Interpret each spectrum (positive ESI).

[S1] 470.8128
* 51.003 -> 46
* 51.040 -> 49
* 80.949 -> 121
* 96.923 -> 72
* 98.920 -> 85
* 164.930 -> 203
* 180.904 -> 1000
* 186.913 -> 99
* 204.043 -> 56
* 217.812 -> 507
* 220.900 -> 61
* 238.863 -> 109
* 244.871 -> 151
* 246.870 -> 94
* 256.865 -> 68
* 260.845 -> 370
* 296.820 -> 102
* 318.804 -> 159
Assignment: Reads as inorganic or metal-containing ion. It comes off at 57 s.

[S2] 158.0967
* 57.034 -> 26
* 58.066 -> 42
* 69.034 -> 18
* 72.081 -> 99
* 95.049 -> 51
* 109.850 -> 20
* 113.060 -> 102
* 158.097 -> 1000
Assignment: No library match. Formula: undetermined. It comes off at 68 s.

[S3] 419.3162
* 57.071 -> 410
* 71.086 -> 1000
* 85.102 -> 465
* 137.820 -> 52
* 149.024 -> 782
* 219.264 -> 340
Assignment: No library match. Ranked ion formulas (unconfirmed): C26H43O4+, score 0.70. If right, neutral C26H42O4, [M+H]+. Assuming C26H43O4+: main product ions: 149.024 C8H5O3+, 85.102 C6H13+, 71.086 C5H11+, 57.071 C4H9+. It comes off at 108 s.

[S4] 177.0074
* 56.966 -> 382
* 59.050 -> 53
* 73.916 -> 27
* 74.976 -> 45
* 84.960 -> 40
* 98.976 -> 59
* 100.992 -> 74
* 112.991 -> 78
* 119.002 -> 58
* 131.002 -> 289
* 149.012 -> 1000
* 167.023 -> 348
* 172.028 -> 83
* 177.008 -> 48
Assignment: Likely calcium adduct ion: CaC4H9O5+. It comes off at 191 s.

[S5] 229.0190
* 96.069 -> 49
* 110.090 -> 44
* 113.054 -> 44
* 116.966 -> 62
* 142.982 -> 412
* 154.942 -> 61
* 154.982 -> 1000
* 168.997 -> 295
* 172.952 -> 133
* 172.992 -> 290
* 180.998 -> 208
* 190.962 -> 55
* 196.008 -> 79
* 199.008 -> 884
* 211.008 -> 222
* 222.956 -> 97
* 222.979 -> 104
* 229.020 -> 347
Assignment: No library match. Formula: undetermined. Precursor loses H2O to 211.008, CH2O to 199.008, C2H4O2 to 168.997. It comes off at 207 s.

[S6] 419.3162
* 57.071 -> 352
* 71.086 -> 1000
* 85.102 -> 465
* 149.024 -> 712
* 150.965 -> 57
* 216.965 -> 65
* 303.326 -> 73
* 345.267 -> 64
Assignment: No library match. Ranked ion formulas (unconfirmed): C26H43O4+, score 0.82. If right, neutral C26H42O4, [M+H]+. Assuming C26H43O4+: main product ions: 149.024 C8H5O3+, 85.102 C6H13+, 71.086 C5H11+, 57.071 C4H9+. It comes off at 217 s.

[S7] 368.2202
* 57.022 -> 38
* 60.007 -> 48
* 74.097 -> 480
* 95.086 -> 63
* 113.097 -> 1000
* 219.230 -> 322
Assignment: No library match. Formula: undetermined. Fragments with one fitting formula: 113.097 C7H13O+, 95.086 C7H11+, 74.097 C4H12N+. It comes off at 268 s.

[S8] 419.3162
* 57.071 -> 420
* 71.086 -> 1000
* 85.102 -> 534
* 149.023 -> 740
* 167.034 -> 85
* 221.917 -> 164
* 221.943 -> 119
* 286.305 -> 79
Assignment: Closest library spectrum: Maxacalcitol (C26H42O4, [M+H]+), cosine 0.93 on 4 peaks; too weak to name it. Ranked ion formulas (unconfirmed): C26H43O4+, score 0.82. If right, neutral C26H42O4, [M+H]+. Assuming C26H43O4+: main product ions: 167.034 C8H7O4+, 149.023 C8H5O3+, 85.102 C6H13+, 71.086 C5H11+, 57.071 C4H9+. It comes off at 271 s.

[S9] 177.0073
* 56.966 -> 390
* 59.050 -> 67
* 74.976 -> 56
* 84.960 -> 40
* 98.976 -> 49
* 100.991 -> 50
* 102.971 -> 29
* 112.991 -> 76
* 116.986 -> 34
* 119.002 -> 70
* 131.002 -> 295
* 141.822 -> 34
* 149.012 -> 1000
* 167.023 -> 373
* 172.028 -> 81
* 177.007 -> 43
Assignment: Likely calcium adduct ion: CaC4H9O5+. It comes off at 283 s.

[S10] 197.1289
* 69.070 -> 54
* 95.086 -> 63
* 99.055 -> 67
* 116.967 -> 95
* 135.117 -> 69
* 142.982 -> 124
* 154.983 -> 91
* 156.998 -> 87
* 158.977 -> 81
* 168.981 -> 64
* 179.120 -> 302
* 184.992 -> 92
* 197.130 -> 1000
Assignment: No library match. Formula: undetermined. Fragments with one fitting formula: 135.117 C10H15+, 99.055 C4H7N2O+, 95.086 C7H11+, 69.070 C5H9+. It comes off at 299 s.

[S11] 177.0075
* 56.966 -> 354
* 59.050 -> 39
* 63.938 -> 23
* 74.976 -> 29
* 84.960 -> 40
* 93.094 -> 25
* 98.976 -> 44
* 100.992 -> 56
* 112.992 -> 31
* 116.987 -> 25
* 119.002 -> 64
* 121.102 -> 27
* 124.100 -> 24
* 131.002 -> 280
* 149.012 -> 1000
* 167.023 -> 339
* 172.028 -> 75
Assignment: Likely calcium adduct ion: CaC4H9O5+. It comes off at 320 s.

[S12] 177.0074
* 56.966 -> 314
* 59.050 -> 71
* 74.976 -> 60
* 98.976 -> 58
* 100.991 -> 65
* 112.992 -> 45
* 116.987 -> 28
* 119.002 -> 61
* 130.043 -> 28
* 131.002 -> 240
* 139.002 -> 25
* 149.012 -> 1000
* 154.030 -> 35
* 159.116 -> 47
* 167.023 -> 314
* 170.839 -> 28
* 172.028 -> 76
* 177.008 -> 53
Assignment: Likely calcium adduct ion: CaC4H9O5+. It comes off at 362 s.

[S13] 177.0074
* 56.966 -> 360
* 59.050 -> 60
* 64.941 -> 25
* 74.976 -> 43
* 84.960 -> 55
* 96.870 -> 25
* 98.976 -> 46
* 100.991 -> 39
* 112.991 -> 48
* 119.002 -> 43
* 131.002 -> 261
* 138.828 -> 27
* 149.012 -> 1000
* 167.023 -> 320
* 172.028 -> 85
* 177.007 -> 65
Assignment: Likely calcium adduct ion: CaC4H9O5+. It comes off at 383 s.

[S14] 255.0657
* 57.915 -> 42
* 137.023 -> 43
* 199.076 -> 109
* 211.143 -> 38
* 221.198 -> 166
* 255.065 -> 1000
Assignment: Ion formula probably C15H11O4+. It comes off at 450 s.

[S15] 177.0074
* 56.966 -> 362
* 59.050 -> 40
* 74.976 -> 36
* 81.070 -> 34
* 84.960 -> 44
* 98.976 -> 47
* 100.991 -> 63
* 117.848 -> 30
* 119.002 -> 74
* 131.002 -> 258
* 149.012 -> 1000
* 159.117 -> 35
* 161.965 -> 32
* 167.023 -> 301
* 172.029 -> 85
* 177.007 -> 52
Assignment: Likely calcium adduct ion: CaC4H9O5+. It comes off at 512 s.

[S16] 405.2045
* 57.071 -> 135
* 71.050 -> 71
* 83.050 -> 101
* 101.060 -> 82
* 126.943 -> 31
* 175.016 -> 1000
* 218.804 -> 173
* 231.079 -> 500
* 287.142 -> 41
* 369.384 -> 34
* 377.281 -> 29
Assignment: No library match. Ranked ion formulas (unconfirmed): C19H34O7P+, score 0.39; C24H30NaO4+, score 0.11. Fragments with one fitting formula: 101.060 C5H9O2+, 83.050 C5H7O+. It comes off at 595 s.

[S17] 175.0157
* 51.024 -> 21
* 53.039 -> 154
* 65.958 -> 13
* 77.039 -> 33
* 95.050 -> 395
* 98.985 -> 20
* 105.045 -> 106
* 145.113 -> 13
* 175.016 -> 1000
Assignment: [M+H]+ of C6H7O4P, probably Phenylphosphoric acid, O=P(O)(O)Oc1ccccc1. Likely class: Organic phosphoric acids and derivatives. It comes off at 648 s.
Annotated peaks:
- m/z 175.016 precursor
- m/z 98.985 H4O4P+ (loss of C6H4)
- m/z 95.050 C6H7O+ (loss of HPO3)
- m/z 77.039 C6H5+ phenyl
- m/z 53.039 C4H5+
- m/z 51.024 C4H3+
Ranked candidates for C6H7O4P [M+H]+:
- Phenylphosphoric acid, O=P(O)(O)Oc1ccccc1, p=81%
- none of these, p=19%

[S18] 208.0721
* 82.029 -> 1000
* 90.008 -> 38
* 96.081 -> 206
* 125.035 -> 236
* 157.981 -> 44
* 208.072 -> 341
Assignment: C9H10N3O3+; most likely C9H9N3O3 as [M+H]+. No structure assigned. It comes off at 659 s.
Annotated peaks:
- m/z 208.072 precursor
- m/z 125.035 C5H5N2O2+ (loss of C4H5NO)
- m/z 96.081 C6H10N+
- m/z 82.029 C4H4NO+

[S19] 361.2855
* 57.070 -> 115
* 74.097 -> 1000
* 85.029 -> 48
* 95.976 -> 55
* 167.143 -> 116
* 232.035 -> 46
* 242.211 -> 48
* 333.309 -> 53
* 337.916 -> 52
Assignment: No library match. Ranked ion formulas (unconfirmed): C22H37N2O2+, score 0.73. If right, neutral C22H36N2O2, [M+H]+. Assuming C22H37N2O2+: main product ions: 167.143 C11H19O+, 85.029 C4H5O2+, 74.097 C4H12N+, 57.070 C4H9+. It comes off at 675 s.

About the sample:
Mass spectrometer: Q Exactive HF
Extract: 20% methanol
Treatment: CutA protein flow injection
Run type: medium control
Medium: LB
Title: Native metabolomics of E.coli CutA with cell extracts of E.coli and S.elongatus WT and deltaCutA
